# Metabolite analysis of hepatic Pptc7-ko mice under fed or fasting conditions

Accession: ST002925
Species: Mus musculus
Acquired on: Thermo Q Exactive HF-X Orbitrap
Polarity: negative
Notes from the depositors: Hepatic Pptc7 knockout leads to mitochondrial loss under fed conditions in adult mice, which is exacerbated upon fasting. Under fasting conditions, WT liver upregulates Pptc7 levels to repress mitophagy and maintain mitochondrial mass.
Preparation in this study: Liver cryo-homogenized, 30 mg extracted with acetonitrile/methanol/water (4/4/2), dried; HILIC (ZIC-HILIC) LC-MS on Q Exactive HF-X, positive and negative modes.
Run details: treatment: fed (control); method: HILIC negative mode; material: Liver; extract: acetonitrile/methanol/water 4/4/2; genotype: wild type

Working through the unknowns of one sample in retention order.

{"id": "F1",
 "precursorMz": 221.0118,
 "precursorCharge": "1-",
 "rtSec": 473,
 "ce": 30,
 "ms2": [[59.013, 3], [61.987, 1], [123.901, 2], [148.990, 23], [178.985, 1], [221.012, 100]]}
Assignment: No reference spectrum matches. Ranked ion formulas (unconfirmed): C7H9O6S- 0.59. The first would be C7H10O6S as [M-H]-. Assuming C7H9O6S-: peaks explained: 148.990 C4H5O4S-, 59.013 C2H3O2-.

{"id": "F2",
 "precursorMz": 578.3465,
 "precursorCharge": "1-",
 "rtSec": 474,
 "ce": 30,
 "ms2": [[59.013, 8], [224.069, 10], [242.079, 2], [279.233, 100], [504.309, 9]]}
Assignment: Likely the lipid LPC 18:2 (C26H50NO7P, [M+CH3COO]-).
Peak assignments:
  59.013 = C2H3O2-
  224.069 = C7H15NO5P-

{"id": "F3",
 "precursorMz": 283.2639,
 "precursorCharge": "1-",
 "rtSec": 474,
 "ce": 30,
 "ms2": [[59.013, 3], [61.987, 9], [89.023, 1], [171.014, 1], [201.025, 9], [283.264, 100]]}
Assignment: Ion formula C18H35O2-; adduct and structure open.
